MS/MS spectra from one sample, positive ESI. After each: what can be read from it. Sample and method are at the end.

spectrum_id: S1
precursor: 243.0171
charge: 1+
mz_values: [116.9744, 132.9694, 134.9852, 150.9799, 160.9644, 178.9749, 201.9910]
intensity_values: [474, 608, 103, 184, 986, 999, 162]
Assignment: Reads as inorganic or metal-containing ion. RT = 0.1 min

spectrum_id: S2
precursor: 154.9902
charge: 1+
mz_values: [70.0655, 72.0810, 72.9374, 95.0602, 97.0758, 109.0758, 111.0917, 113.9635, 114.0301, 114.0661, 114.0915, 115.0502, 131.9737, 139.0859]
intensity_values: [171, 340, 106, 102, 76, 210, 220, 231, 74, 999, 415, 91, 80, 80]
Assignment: Reads as iron adduct ion (FeC4H7N2O+). This scan alone may not settle the call. RT = 0.1 min

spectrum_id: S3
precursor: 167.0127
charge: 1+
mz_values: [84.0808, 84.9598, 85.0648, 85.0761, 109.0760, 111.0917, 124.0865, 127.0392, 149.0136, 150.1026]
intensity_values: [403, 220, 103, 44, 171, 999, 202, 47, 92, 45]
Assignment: Reads as calcium adduct ion (CaC5H7N2O2+). This scan alone may not settle the call. RT = 0.1 min

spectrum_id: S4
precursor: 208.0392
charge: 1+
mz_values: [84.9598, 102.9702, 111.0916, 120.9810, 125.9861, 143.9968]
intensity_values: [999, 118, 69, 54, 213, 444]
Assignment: Reads as calcium adduct ion (CaC7H10N3O2+). RT = 0.1 min

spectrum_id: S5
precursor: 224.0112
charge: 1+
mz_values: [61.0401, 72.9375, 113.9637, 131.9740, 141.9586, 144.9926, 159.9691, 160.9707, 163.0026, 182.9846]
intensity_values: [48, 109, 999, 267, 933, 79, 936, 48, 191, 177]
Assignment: Reads as inorganic or metal-containing ion. RT = 0.1 min

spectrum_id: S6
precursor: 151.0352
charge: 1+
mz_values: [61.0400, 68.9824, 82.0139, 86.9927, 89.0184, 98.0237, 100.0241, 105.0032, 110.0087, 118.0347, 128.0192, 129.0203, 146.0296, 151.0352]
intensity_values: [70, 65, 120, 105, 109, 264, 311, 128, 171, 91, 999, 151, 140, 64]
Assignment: Reads as magnesium adduct ion (MgC5H7N2O2+). RT = 0.2 min

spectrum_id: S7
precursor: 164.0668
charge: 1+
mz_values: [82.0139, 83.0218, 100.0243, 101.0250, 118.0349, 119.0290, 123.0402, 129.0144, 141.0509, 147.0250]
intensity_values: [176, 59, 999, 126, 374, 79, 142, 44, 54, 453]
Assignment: Reads as magnesium adduct ion (MgC6H10N3O+). RT = 0.2 min

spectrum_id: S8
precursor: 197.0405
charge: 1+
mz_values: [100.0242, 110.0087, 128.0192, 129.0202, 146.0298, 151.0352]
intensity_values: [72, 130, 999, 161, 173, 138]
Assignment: Reads as magnesium adduct ion (MgC6H9N2O4+). RT = 0.2 min

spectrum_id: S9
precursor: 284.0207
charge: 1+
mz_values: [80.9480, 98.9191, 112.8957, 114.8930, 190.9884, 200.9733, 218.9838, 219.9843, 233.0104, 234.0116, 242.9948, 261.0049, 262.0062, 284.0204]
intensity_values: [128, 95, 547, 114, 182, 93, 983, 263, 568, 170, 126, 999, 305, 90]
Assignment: Reads as metal adduct ion. RT = 0.2 min

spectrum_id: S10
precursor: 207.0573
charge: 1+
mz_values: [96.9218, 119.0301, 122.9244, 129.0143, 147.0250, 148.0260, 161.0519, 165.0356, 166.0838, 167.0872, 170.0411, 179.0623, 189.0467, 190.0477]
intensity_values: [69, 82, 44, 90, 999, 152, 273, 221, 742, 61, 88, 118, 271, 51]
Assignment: Mass differences fit H2O to 189.0467, CO to 179.0623, CH2O2 to 161.0519. RT = 0.3 min

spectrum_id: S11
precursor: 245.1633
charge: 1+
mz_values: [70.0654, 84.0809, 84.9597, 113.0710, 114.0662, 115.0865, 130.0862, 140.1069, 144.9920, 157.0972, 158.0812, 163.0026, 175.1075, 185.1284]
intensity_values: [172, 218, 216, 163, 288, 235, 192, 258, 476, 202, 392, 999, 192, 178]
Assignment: By mass alone: 140.1069 C8H14NO+, 115.0865 C5H11N2O+, 113.0710 C5H9N2O+, 84.0809 C5H10N+, 70.0654 C4H8N+. RT = 0.3 min

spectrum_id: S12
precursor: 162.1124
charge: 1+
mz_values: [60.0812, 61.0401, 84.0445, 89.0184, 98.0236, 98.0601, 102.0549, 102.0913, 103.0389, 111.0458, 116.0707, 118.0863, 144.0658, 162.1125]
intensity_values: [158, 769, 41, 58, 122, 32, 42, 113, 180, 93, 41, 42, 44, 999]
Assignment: Composition C7H16NO3+; not identified further. RT = 0.3 min

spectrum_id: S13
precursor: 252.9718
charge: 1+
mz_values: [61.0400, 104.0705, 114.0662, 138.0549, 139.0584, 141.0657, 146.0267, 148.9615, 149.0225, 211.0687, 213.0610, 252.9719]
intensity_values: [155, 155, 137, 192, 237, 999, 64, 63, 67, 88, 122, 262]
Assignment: No confident match or formula. RT = 0.3 min

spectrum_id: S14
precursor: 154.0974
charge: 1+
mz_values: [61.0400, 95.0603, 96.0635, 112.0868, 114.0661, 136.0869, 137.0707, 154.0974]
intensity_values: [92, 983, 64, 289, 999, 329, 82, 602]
assignment: [null, "C5H7N2+", null, "C5H10N3+", "C4H8N3O+", "C7H10N3+", "C7H9N2O+", "C7H12N3O+ (precursor)"]
Assignment: Tentatively N-Acetylhistamine, CC(=O)NCCc1c[nH]cn1 (C7H11N3O, [M+H]+). RT = 0.3 min.
Candidates for C7H11N3O [M+H]+, with the chance of each: 53% N-Acetylhistamine, CC(=O)NCCc1c[nH]cn1; 47% not listed

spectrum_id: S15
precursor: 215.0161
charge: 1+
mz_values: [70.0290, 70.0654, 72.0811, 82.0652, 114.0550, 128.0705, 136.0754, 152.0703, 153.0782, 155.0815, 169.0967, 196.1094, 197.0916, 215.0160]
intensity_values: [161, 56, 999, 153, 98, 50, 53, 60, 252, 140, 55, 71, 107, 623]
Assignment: Tentative composition C6H8NaO7+. The call may need more than this one scan. Much of the strong signal is not assigned to this ion. RT = 0.3 min

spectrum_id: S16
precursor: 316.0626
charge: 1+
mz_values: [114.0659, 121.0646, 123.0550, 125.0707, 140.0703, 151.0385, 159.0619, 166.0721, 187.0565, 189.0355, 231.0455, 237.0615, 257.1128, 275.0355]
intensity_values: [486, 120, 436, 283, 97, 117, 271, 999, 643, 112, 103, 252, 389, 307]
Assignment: By mass alone: 121.0646 C8H9O+, 114.0659 C4H8N3O+. RT = 0.4 min

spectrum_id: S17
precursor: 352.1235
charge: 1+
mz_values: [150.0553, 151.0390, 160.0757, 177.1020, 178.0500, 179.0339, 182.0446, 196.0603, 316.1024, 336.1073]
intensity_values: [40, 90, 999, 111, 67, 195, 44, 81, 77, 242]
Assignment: No annotation. RT = 0.4 min

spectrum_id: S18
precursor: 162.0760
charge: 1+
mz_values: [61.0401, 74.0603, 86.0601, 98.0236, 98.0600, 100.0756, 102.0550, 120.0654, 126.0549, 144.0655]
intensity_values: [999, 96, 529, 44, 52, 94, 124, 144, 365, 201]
assignment: [null, "C3H8NO+", "C4H8NO+", "C4H4NO2+", "C5H8NO+", "C5H10NO+", "C4H8NO2+", "C4H10NO3+", "C6H8NO2+", "C6H10NO3+"]
Assignment: Likely formula C6H11NO4 ([M+H]+, ion C6H12NO4+). RT = 0.4 min

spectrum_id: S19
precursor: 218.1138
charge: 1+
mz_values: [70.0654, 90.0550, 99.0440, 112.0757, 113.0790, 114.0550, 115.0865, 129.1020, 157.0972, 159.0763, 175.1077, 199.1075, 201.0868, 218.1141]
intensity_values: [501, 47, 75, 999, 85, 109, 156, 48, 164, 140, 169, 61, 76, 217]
assignment: ["C4H8N+", "C3H8NO2+", "C5H7O2+", "C6H10NO+", null, "C5H8NO2+", "C5H11N2O+", "C6H13N2O+", "C7H13N2O2+", "C6H11N2O3+", "C7H15N2O3+", null, "C8H13N2O4+", "C8H16N3O4+ (precursor)"]
Assignment: [M+H]+ of C8H15N3O4; a weak lead is Acetylcitrulline, CC(=O)NC(CCCNC(N)=O)C(=O)O or something close to it. Likely class: Carboxylic acids and derivatives. RT = 0.4 min.
Candidates for C8H15N3O4 [M+H]+, with the chance of each: 14% Acetylcitrulline, CC(=O)NC(CCCNC(N)=O)C(=O)O; 86% not listed

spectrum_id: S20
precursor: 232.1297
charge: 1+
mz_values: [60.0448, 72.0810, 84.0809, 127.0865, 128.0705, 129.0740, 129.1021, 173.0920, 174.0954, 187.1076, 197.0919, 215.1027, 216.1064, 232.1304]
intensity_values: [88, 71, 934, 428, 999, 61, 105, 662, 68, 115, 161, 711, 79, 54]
assignment: ["C2H6NO+", "C4H10N+", "C5H10N+", "C6H11N2O+", "C6H10NO2+", null, "C6H13N2O+", "C7H13N2O3+", null, "C8H15N2O3+", "C9H13N2O3+", "C9H15N2O4+", null, "C9H18N3O4+ (precursor)"]
Assignment: Tentatively N-acetylhomocitrulline, CC(=O)NC(CCCCNC(N)=O)C(=O)O (C9H17N3O4, [M+H]+). Likely class: Carboxylic acids and derivatives. RT = 0.4 min.
Candidates for C9H17N3O4 [M+H]+, with the chance of each: 58% N-acetylhomocitrulline, CC(=O)NC(CCCCNC(N)=O)C(=O)O; 4% 6-acetamido-2-(carbamoylamino)hexanoic acid, CC(=O)NCCCCC(NC(N)=O)C(=O)O; 38% not listed

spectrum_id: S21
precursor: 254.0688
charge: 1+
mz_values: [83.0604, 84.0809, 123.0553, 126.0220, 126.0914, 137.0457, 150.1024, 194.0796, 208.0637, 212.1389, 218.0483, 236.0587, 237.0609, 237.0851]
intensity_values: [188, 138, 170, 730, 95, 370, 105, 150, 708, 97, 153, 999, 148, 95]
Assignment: Mass differences fit H2O to 236.0587, 2 H2O to 218.0483, CH2O2 to 208.0637. By mass alone: 150.1024 C8H12N3+, 137.0457 C5H5N4O+, 126.0914 C7H12NO+, 123.0553 C6H7N2O+, 84.0809 C5H10N+, 83.0604 C4H7N2+. Formula candidates: C8H16NO6S+, score 0.34; C10H13N3O3P+, score 0.08. RT = 0.4 min

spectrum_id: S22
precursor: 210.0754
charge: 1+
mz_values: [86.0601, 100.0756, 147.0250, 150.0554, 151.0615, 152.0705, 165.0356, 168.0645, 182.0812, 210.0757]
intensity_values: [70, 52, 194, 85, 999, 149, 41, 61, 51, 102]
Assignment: Tentative composition C10H12NO4+. This scan alone may not settle the call. RT = 0.4 min

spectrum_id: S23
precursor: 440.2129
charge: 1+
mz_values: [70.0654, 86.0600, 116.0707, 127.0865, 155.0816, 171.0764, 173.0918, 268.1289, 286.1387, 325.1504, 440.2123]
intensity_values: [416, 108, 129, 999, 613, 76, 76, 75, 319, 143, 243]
assignment: ["C4H8N+", "C4H8NO+", "C5H10NO2+", "C6H11N2O+", "C7H11N2O2+", "C7H11N2O3+", "C7H13N2O3+", "C12H18N3O4+", "C12H20N3O5+", "C14H21N4O5+", "C19H30N5O7+ (precursor)"]
Assignment: [M+H]+ of C19H29N5O7; probably NCC(=O)N1CCCC1C(=O)N1CC(O)CC1C(=O)NCC(=O)N1CCCC1C(=O)O or a near isomer. RT = 0.4 min.
Candidates for C19H29N5O7 [M+H]+, with the chance of each: 70% NCC(=O)N1CCCC1C(=O)N1CC(O)CC1C(=O)NCC(=O)N1CCCC1C(=O)O; 30% not listed

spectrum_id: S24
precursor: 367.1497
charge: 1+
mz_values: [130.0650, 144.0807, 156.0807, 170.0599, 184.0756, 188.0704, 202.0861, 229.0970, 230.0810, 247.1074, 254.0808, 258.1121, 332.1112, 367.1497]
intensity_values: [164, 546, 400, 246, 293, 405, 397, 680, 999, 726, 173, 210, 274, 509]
assignment: ["C9H8N+", "C10H10N+", "C11H10N+", "C11H8NO+", "C12H10NO+", "C11H10NO2+", "C12H12NO2+", "C13H13N2O2+", "C13H12NO3+", "C13H15N2O3+", "C15H12NO3+", "C15H16NO3+", "C17H18NO6+", "C17H23N2O7+ (precursor)"]
Assignment: [M+H]+ of C17H22N2O7; probably 1-beta-D-Glucopyranosyl-L-tryptophan, NC(Cc1cn(C2OC(CO)C(O)C(O)C2O)c2ccccc12)C(=O)O or a near isomer. RT = 0.4 min.
Candidates for C17H22N2O7 [M+H]+, with the chance of each: 30% Tryptophan 2-C-mannoside, NC(Cc1c(C2OC(CO)C(O)C(O)C2O)[nH]c2ccccc12)C(=O)O; 12% O=C(O)C1Cc2c([nH]c3ccccc23)C(C(O)C(O)C(O)C(O)CO)N1; 10% 1-beta-D-Glucopyranosyl-L-tryptophan, NC(Cc1cn(C2OC(CO)C(O)C(O)C2O)c2ccccc12)C(=O)O; 48% not listed

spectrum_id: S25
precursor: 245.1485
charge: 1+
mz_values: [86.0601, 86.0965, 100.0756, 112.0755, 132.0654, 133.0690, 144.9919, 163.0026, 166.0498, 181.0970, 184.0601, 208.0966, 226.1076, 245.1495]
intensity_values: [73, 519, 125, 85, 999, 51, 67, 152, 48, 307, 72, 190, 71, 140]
assignment: ["C4H8NO+", "C5H12N+", "C5H10NO+", "C6H10NO+", "C5H10NO3+", null, null, null, null, "C9H13N2O2+", null, null, null, "C11H21N2O4+ (precursor)"]
Assignment: Likely formula C11H20N2O4 ([M+H]+, ion C11H21N2O4+). Likely class: Carboxylic acids and derivatives. RT = 0.5 min.
Candidates for C11H20N2O4 [M+H]+, with the chance of each: 12% CC(C)CC(N)C(=O)N1CC(O)CC1C(=O)O; 9% isoleucyl-hydroxyproline, CCC(C)C(N)C(=O)N1CC(O)CC1C(=O)O; 79% not listed

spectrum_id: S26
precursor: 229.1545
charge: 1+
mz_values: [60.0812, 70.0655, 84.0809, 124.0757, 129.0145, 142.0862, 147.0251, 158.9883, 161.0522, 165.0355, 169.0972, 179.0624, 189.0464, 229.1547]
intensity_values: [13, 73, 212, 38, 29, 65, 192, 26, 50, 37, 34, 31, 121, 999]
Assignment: Tentative composition C11H21N2O3+. RT = 0.5 min

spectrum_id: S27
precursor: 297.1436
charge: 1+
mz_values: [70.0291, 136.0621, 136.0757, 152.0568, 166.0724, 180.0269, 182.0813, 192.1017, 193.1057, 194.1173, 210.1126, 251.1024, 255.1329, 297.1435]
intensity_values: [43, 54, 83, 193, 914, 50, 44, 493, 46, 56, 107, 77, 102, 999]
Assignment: Tentative composition C14H21N2O5+. This scan alone may not settle the call. RT = 0.5 min

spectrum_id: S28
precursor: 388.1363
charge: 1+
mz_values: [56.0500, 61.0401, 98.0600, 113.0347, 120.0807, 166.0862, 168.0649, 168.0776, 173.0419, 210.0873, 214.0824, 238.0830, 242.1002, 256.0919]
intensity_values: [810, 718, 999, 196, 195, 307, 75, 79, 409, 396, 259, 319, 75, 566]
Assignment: By mass alone: 120.0807 C8H10N+, 113.0347 C4H5N2O2+, 98.0600 C5H8NO+, 56.0500 C3H6N+. Formula candidates: C16H18N7O5+, score 0.25. RT = 0.5 min

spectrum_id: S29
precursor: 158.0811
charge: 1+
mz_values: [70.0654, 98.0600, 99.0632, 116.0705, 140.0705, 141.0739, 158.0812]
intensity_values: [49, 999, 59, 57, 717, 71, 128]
assignment: ["C4H8N+", "C5H8NO+", null, "C5H10NO2+", "C7H10NO2+", null, "C7H12NO3+ (precursor)"]
Assignment: Composition C7H12NO3+; not identified further. This scan alone may not settle the call. RT = 0.5 min

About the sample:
Source: Rattus norvegicus
MS platform: Q Exactive
Preparation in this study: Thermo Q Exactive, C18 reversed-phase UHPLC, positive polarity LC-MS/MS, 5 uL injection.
Run details: method: C18 RP-UHPLC, Q Exactive, positive mode; material: urine
